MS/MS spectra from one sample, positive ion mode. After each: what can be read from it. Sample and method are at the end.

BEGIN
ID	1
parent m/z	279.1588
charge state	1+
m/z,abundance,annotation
57.071,0.25,C4H9+
149.023,1.00,C8H5O3+ loss of C8H18O
END
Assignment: Likely formula C16H22O4 ([M+H]+, ion C16H23O4+). Likely class: Benzene and substituted derivatives. Confidence 1.00. Retention time: 21.9 min. Energy setting: 30.
Structure candidates for C16H22O4 [M+H]+, most likely first: 30% Dibutyl phthalate, CCCCOC(=O)c1ccccc1C(=O)OCCCC; 11% Diisobutyl phthalate, CC(C)COC(=O)c1ccccc1C(=O)OCC(C)C; 59% none of these

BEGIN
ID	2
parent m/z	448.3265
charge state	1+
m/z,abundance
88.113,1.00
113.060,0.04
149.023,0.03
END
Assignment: Ranked ion formulas (unconfirmed): C23H46NO7+ (score 0.82, explains 60%). Low-mass fragments fit 88.113 C5H14N+. Retention time: 21.6 min. Energy setting: 30.

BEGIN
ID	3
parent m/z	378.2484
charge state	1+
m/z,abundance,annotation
57.071,0.06,C4H9+
71.965,0.24,
88.112,0.12,
97.033,0.04,
97.039,0.06,
102.129,0.06,
129.018,0.99,C5H5O4+
139.002,0.04,
157.013,0.07,C6H5O5+
185.081,1.00,C9H13O4+ loss of C9H23NO3
259.153,0.27,
352.774,0.03,
END
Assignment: Likely Tributyl citrate, CCCCOC(=O)CC(O)(CC(=O)OCCCC)C(=O)OCCCC or a close isomer (C18H32O7, [M+NH4]+). Confidence 0.82. Retention time: 21.4 min. Energy setting: 30.
Structure candidates for C18H32O7 [M+NH4]+, most likely first: 39% Tributyl citrate, CCCCOC(=O)CC(O)(CC(=O)OCCCC)C(=O)OCCCC; 4% tris(2-methylpropyl) 2-hydroxypropane-1,2,3-tricarboxylate, CC(C)COC(=O)CC(O)(CC(=O)OCC(C)C)C(=O)OCC(C)C; 57% none of these

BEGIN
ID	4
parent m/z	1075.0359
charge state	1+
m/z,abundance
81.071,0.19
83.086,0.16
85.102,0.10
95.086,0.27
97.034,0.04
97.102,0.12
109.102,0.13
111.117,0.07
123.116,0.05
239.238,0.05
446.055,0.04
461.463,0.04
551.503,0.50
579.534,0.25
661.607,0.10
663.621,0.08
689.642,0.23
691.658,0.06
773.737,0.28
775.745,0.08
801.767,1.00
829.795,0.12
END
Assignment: The ion is C69H136NO6+. Retention time: 21.2 min. Energy setting: 30.

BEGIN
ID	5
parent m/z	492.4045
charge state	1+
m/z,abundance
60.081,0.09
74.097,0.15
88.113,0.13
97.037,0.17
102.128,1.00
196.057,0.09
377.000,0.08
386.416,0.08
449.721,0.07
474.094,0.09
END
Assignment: Ion formula probably C30H54NO4+. Confidence 0.80. Retention time: 21.6 min. Energy setting: 30.

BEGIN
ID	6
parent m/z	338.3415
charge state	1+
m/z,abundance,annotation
55.055,0.09,C4H7+
57.071,0.27,C4H9+
67.055,0.10,C5H7+
69.071,0.32,C5H9+
71.086,0.20,C5H11+
71.915,0.11,
81.070,0.20,C6H9+
83.086,0.40,C6H11+
85.102,0.09,C6H13+
95.086,0.26,C7H11+
97.102,0.38,C7H13+
100.076,0.11,C5H10NO+
104.993,0.14,
109.101,0.16,C8H13+
111.117,0.20,C8H15+
114.092,0.14,C6H12NO+
121.101,0.15,C9H13+
135.117,0.18,C10H15+
149.132,0.12,C11H17+ loss of C11H27NO
303.304,0.22,C22H39+ loss of H2O + NH3
321.314,0.31,
338.341,1.00,C22H44NO+ (precursor)
END
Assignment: Likely formula C22H43NO ([M+H]+, ion C22H44NO+). Confidence 0.94. Retention time: 21.4 min. Energy setting: 30.

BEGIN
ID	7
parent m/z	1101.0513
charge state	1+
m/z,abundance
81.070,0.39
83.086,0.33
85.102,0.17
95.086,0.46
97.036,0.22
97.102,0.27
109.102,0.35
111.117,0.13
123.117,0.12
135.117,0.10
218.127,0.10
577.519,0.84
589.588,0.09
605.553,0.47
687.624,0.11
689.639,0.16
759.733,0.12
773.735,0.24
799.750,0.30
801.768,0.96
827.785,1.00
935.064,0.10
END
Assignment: Ion formula probably C71H138NO6+. Retention time: 21.2 min. Energy setting: 30.

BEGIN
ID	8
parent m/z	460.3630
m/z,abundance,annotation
57.071,0.09,C4H9+
71.086,0.13,C5H11+
85.891,0.05,
88.113,0.13,
95.085,0.06,C7H11+
97.038,0.13,
102.128,0.06,
159.065,1.00,C7H11O4+
266.914,0.07,
383.315,0.73,
450.154,0.06,
END
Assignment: Ion formula probably C25H50NO6+. Retention time: 21.1 min. Energy setting: 30.

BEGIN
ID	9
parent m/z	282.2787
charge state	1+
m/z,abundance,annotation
57.071,0.24,C4H9+
69.070,0.40,C5H9+
71.086,0.22,C5H11+
72.962,0.35,
80.948,0.31,
81.071,0.19,C6H9+
83.086,0.38,C6H11+ loss of C12H25NO
85.102,0.17,C6H13+ loss of C12H23NO
88.113,0.18,C5H14N+ loss of C13H22O
95.086,0.22,C7H11+ loss of C11H25NO
97.039,0.13,
97.101,0.35,C7H13+ loss of C11H23NO
111.117,0.18,C8H15+ loss of C10H21NO
114.092,0.13,C6H12NO+ loss of C12H24
121.101,0.20,C9H13+ loss of C9H23NO
135.117,0.21,C10H15+ loss of C8H21NO
149.133,0.27,C11H17+ loss of C7H19NO
156.982,0.14,
247.242,0.27,C18H31+ loss of H2O + NH3
250.177,0.27,
265.252,0.41,
282.279,1.00,C18H36NO+ (precursor)
END
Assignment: The ion is C18H36NO+. Likely class: Fatty Acyls. Confidence 0.99. Retention time: 21.8 min. Energy setting: 30.

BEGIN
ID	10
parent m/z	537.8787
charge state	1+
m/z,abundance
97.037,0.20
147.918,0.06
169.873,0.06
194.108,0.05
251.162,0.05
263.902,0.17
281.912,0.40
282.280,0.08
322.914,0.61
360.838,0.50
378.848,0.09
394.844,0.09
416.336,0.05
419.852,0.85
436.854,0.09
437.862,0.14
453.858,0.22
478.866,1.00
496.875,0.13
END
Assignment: Reads as inorganic or metal-containing ion. Confidence 0.80. Retention time: 21.3 min. Energy setting: 30.

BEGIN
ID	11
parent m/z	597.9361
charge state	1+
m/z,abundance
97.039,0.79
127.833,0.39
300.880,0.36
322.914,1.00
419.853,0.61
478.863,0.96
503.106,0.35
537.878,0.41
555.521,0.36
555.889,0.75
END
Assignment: Reads as inorganic or metal-containing ion. Confidence 0.80. Retention time: 21.6 min. Energy setting: 30.

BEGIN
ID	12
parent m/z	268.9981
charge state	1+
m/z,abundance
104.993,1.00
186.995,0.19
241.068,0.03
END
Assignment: Probably not a sample metabolite as such: salt cluster ion, C6H9O6Na4+. Confidence 0.97. Retention time: 21.6 min. Energy setting: 30.

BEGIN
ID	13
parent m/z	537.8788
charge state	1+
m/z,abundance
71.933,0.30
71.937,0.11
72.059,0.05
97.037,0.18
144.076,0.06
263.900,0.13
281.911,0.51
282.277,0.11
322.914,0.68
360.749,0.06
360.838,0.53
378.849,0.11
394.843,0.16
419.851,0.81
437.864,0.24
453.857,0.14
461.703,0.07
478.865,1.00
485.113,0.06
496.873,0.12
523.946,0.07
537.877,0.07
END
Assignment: Reads as inorganic or metal-containing ion. Confidence 0.80. Retention time: 21.8 min. Energy setting: 30.

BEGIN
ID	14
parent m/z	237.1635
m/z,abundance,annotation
91.055,0.09,C7H7+ loss of C11H14
97.037,0.06,
107.086,0.05,C8H11+ loss of C10H10
116.985,0.04,
131.085,1.00,C10H11+ loss of C8H10
134.959,0.04,
152.969,0.16,
174.990,0.05,
193.000,0.13,
207.116,0.03,
222.139,0.08,
237.164,0.44,C18H21+ (precursor)
END
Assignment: Ion formula probably C18H21+. Confidence 0.70. Retention time: 21.2 min. Energy setting: 30.
Structure candidates for C18H22O [M+H-H2O]+, most likely first: 21% 1,1-bis(3,5-dimethylphenyl)ethanol, Cc1cc(C)cc(C(C)(O)c2cc(C)cc(C)c2)c1; 4% 1,1-bis(2,5-dimethylphenyl)ethanol, Cc1ccc(C)c(C(C)(O)c2cc(C)ccc2C)c1; 4% 1,1-bis(2,6-dimethylphenyl)ethanol, Cc1cccc(C)c1C(C)(O)c1c(C)cccc1C; 71% none of these

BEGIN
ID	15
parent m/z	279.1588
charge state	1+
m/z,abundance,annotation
57.071,0.26,C4H9+
149.023,1.00,C8H5O3+ loss of C8H18O
END
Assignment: Likely formula C16H22O4 ([M+H]+, ion C16H23O4+). Likely class: Benzene and substituted derivatives. Confidence 1.00. Retention time: 21.5 min. Energy setting: 30.
Structure candidates for C16H22O4 [M+H]+, most likely first: 30% Dibutyl phthalate, CCCCOC(=O)c1ccccc1C(=O)OCCCC; 11% Diisobutyl phthalate, CC(C)COC(=O)c1ccccc1C(=O)OCC(C)C; 59% none of these

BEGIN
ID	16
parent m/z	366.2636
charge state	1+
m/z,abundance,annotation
71.899,0.03,
73.915,0.03,
80.948,0.04,
88.113,1.00,C5H14N+
97.036,0.06,
107.967,0.05,
283.178,0.04,
347.745,0.04,
END
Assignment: Ion formula probably C21H36NO4+. Confidence 0.67. Retention time: 21.4 min. Energy setting: 30.

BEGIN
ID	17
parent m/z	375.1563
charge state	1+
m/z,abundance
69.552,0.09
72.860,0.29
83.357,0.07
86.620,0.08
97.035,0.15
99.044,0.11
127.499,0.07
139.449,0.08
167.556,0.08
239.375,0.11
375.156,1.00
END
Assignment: The ion is C22H24NaO4+. This ion alone may not settle the call. Retention time: 21.8 min. Energy setting: 30.

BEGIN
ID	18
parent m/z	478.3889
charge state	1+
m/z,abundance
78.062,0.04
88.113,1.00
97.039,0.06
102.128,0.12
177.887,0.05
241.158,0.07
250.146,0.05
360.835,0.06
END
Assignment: Low-mass fragments fit 102.128 C6H16N+, 88.113 C5H14N+. Retention time: 21.6 min. Energy setting: 30.

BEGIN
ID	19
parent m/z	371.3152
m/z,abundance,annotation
55.055,0.04,C4H7+
57.071,0.19,C4H9+
67.055,0.08,C5H7+
71.086,0.26,C5H11+
83.050,0.07,C5H7O+
88.113,0.08,
97.036,0.10,
101.060,0.47,C5H9O2+
105.034,0.18,C7H5O+
106.037,0.06,
109.101,0.32,C8H13+
110.105,0.19,
111.044,0.64,C6H7O2+
123.044,0.13,C7H7O2+
129.055,1.00,C6H9O3+
147.065,0.68,C6H11O4+
170.972,0.05,
357.255,0.05,
END
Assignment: [M+H]+ of C22H42O4; best candidate, uncertain: Di(2-ethylhexyl) adipate, CCCCC(CC)COC(=O)CCCCC(=O)OCC(CC)CCCC. Likely class: Fatty Acyls. Confidence 0.69. Retention time: 21.2 min. Energy setting: 30.
Structure candidates for C22H42O4 [M+H]+, most likely first: 69% Di(2-ethylhexyl) adipate, CCCCC(CC)COC(=O)CCCCC(=O)OCC(CC)CCCC; 31% none of these

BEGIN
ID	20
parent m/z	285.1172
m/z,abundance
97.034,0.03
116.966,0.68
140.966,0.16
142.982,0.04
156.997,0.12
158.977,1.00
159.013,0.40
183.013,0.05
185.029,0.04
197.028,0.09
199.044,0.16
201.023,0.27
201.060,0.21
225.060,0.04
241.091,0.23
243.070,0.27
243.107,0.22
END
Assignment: Not annotated. The spectrum may be mixed. Retention time: 21.7 min. Energy setting: 30.

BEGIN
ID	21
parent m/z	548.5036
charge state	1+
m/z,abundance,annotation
66.096,0.06,
71.955,0.57,
72.942,0.07,
72.968,0.07,
84.926,0.08,
97.034,0.14,
97.040,0.14,
102.128,0.31,
107.049,1.00,C7H7O+
149.060,0.88,C9H9O2+
163.112,0.12,C11H15O+
167.070,0.30,C9H11O3+
175.839,0.08,
230.832,0.07,
419.350,0.31,
510.730,0.07,
END
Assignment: The ion is C35H66NO3+. Likely class: Fatty Acyls. This scan alone may not settle the call. Confidence 0.95. Retention time: 21.8 min. Energy setting: 30.

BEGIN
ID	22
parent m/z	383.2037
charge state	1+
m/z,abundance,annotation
57.071,0.03,C4H9+
71.086,0.02,C5H11+
72.904,0.05,
85.065,0.01,C5H9O+
85.102,0.01,C6H13+
93.070,0.01,C7H9+
160.126,0.01,C12H16+•
267.120,0.04,C12H20NaO5+ loss of C6H12O2
281.137,0.02,C13H22NaO5+ loss of C5H10O2
301.211,0.04,
327.141,0.05,
383.203,1.00,C18H32NaO7+ (precursor)
END
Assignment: Ion formula probably C18H32NaO7+. Confidence 0.71. Retention time: 21.4 min. Energy setting: 30.

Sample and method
Source: Mus musculus
Mass spectrometer: Thermo Q Exactive Plus Orbitrap
This injection: material: Neuro2A cells; strain: N2A Piezo1 knockout cell line; method: positive ionization, reversed phase lipidomics; time: 48 hours after transfection; chromatography: Reversed phase; Agilent InfinityLab Poroshell 120 EC-C18 (100 x 3mm,2.7um)
Study: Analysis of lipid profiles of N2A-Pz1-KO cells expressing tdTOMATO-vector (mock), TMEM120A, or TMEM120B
